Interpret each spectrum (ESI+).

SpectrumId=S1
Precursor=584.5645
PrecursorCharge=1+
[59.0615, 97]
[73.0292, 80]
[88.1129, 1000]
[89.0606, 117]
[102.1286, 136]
Fragments with one fitting formula: 102.1286 C6H16N+, 89.0606 C4H9O2+, 88.1129 C5H14N+, 73.0292 C3H5O2+. Formula candidates: C36H74NO4+ (59% of fragment height). RT 17.5 min.

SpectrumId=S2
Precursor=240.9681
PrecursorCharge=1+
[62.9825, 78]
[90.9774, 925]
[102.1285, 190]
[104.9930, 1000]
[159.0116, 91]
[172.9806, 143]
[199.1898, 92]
Probably not a sample metabolite as such: salt cluster ion, C4H5O6Na4+. (p = 0.97). RT 17.5 min.

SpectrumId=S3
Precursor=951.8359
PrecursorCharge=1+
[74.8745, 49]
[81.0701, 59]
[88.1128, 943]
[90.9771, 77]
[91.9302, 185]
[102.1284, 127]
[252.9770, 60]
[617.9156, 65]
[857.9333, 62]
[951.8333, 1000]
The ion is C60H112NaO6+. Another ion of the same compound would help confirm this. Some main peaks are unassigned, so the spectrum may be mixed. RT 17.5 min.

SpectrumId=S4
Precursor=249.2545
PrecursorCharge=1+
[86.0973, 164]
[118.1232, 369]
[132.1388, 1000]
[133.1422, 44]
Fragments with one fitting formula: 132.1388 C7H18NO+, 118.1232 C6H16NO+. RT 17.5 min.

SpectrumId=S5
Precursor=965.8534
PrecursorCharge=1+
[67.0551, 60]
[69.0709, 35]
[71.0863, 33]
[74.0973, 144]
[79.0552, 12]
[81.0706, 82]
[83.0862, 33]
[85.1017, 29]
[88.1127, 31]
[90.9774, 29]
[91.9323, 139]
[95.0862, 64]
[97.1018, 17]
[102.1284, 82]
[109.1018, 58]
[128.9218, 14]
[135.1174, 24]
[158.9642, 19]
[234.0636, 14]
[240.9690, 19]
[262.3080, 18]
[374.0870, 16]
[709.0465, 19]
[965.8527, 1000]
The ion is C61H114NaO6+. Another ion of the same compound would help confirm this. RT 17.6 min.

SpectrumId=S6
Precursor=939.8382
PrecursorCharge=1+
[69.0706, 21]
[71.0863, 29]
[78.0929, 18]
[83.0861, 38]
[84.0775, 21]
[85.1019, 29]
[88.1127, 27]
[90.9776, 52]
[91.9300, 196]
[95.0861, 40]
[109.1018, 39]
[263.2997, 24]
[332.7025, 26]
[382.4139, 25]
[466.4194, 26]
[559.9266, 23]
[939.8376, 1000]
Ion formula probably C56H111N2O8+. A better scan would help confirm this. RT 17.6 min.

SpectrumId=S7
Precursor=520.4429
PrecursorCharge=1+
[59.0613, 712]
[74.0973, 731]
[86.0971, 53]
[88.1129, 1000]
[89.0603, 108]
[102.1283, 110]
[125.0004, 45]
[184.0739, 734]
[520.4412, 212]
Fragments with one fitting formula: 102.1283 C6H16N+, 89.0603 C4H9O2+, 88.1129 C5H14N+, 86.0971 C5H12N+, 74.0973 C4H12N+, 59.0613 C2H7N2+. RT 17.5 min.

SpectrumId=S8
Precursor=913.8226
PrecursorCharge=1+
[67.0551, 20] [C5H7+]
[69.0707, 28] [C5H9+]
[71.0864, 95] [C5H11+]
[81.0708, 99] [C6H9+]
[81.9683, 12]
[83.0863, 33] [C6H11+]
[85.0684, 13]
[85.1019, 77] [C6H13+]
[90.9775, 19]
[91.9292, 18]
[95.0865, 112] [C7H11+]
[97.1019, 58] [C7H13+]
[109.1021, 24] [C8H13+]
[123.1169, 13] [C9H15+]
[142.9891, 13]
[158.9635, 17]
[202.1923, 15]
[267.2655, 21]
[328.3480, 16]
[365.8472, 14]
[384.2839, 16]
[607.5663, 129]
[608.5694, 29]
[629.5515, 123] [C39H74NaO4+]
[644.7603, 15]
[913.8204, 1000] [C57H110NaO6+ precursor]
Ion formula probably C57H110NaO6+. RT 17.6 min.

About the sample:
Acquired on: Q-Exactive
Study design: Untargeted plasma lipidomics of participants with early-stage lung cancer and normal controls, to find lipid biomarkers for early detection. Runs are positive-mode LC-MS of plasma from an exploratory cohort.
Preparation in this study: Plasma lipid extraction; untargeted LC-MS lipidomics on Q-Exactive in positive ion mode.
Run type: pooled QC
Study: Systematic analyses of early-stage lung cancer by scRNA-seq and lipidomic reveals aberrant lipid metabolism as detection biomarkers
